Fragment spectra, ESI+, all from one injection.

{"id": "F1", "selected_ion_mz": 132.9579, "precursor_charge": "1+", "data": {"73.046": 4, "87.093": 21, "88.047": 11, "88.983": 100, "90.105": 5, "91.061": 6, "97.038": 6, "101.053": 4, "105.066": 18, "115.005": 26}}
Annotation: Reads as inorganic or metal-containing ion. This scan alone may not settle the call. (p = 0.67). Elutes at 362 s.

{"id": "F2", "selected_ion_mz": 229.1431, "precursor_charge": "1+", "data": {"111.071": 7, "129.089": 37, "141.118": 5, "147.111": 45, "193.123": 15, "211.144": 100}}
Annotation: Ion formula probably C12H21O4+. This scan alone may not settle the call. Some main peaks are unassigned, so the spectrum may be mixed. Elutes at 362 s.

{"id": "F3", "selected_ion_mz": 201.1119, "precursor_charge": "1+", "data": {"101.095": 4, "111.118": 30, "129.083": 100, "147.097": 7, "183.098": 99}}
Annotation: Ion formula probably C10H17O4+. This scan alone may not settle the call. Elutes at 363 s.

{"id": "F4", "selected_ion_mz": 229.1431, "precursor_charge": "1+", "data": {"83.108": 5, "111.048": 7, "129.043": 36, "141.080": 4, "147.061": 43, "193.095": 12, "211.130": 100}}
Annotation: Ion formula probably C12H21O4+. This scan alone may not settle the call. Elutes at 364 s.

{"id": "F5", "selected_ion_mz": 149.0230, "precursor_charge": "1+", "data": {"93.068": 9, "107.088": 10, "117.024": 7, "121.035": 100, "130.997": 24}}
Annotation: Ion formula probably C8H5O3+. This scan alone may not settle the call. Some main peaks are unassigned, so the spectrum may be mixed. Elutes at 364 s.

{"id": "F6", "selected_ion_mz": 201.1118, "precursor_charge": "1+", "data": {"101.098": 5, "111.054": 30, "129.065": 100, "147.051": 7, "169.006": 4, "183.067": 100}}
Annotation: Ion formula probably C10H17O4+. This scan alone may not settle the call. Some main peaks are unassigned, so the spectrum may be mixed. Elutes at 364 s.

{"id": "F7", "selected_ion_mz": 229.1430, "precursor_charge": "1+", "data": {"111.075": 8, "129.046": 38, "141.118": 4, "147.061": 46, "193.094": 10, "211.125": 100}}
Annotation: Ion formula probably C12H21O4+. This scan alone may not settle the call. Some main peaks are unassigned, so the spectrum may be mixed. Elutes at 365 s.

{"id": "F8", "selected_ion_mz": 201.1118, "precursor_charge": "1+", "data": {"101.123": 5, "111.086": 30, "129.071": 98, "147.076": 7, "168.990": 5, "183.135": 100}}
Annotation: Ion formula probably C10H17O4+. This scan alone may not settle the call. Some main peaks are unassigned, so the spectrum may be mixed. Elutes at 365 s.

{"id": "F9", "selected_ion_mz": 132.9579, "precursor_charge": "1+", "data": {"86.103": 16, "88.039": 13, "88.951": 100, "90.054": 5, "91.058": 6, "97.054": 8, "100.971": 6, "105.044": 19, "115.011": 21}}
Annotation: Reads as inorganic or metal-containing ion. This scan alone may not settle the call. (p = 0.65). Elutes at 365 s.

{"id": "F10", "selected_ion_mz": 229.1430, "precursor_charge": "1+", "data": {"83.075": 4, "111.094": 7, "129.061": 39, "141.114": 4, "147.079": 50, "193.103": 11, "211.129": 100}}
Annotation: Ion C12H21O4+, likely [M+H]+ of C12H20O4; structure open. Elutes at 366 s.

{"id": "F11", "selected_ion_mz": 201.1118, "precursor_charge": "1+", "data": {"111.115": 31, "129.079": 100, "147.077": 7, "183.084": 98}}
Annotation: Ion formula probably C10H17O4+. This scan alone may not settle the call. Some main peaks are unassigned, so the spectrum may be mixed. Elutes at 366 s.

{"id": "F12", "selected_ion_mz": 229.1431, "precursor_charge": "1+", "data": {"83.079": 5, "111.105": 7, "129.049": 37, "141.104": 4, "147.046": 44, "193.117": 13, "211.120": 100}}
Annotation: Ion formula probably C12H21O4+. This scan alone may not settle the call. Some main peaks are unassigned, so the spectrum may be mixed. Elutes at 367 s.

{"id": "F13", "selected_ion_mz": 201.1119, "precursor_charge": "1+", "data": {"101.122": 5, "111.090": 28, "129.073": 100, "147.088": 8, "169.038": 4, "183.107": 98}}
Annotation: Ion formula probably C10H17O4+. This scan alone may not settle the call. Some main peaks are unassigned, so the spectrum may be mixed. Elutes at 367 s.

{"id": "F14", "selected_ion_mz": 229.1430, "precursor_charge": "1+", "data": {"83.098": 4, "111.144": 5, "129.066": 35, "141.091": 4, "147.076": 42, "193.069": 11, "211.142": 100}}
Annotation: Ion formula probably C12H21O4+. This scan alone may not settle the call. Some main peaks are unassigned, so the spectrum may be mixed. Elutes at 368 s.

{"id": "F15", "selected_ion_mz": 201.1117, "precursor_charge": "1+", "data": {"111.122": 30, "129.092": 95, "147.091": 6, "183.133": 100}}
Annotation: Ion formula probably C10H17O4+. This scan alone may not settle the call. Some main peaks are unassigned, so the spectrum may be mixed. Elutes at 369 s.

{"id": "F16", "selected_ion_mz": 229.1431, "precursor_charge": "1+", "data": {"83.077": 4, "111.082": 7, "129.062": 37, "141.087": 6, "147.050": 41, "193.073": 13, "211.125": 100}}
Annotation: Ion formula probably C12H21O4+. This scan alone may not settle the call. Some main peaks are unassigned, so the spectrum may be mixed. Elutes at 370 s.

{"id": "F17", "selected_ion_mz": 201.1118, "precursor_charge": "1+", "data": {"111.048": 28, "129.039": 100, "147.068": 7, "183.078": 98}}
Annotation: Ion formula probably C10H17O4+. This scan alone may not settle the call. Some main peaks are unassigned, so the spectrum may be mixed. Elutes at 370 s.

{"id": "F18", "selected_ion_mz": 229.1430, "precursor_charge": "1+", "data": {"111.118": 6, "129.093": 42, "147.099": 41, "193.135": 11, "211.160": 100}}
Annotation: Ion formula probably C12H21O4+. This scan alone may not settle the call. Some main peaks are unassigned, so the spectrum may be mixed. Elutes at 371 s.

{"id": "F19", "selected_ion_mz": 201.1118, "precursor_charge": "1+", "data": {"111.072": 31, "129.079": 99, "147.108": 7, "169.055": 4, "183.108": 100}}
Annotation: Ion formula probably C10H17O4+. This scan alone may not settle the call. Some main peaks are unassigned, so the spectrum may be mixed. Elutes at 371 s.

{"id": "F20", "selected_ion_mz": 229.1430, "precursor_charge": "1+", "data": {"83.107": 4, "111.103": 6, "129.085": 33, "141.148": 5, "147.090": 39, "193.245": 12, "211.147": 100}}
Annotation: Ion formula probably C12H21O4+. This scan alone may not settle the call. Some main peaks are unassigned, so the spectrum may be mixed. Elutes at 373 s.

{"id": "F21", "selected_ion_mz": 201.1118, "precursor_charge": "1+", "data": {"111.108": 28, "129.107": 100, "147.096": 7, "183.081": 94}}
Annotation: Ion formula probably C10H17O4+. This scan alone may not settle the call. Some main peaks are unassigned, so the spectrum may be mixed. Elutes at 373 s.

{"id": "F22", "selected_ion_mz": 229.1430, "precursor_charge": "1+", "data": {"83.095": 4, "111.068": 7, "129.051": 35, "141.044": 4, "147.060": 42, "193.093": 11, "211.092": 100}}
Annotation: The ion is C12H21O4+. This scan alone may not settle the call. Some main peaks are unassigned, so the spectrum may be mixed. Elutes at 374 s.

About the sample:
Sample origin: Homo sapiens
Mass spectrometer: LTQ Orbitrap Velos (Thermo Scientific)
This injection: material: maternal plasma
Dataset: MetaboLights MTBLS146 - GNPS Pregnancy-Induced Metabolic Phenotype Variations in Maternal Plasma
Tags: Homo sapiens
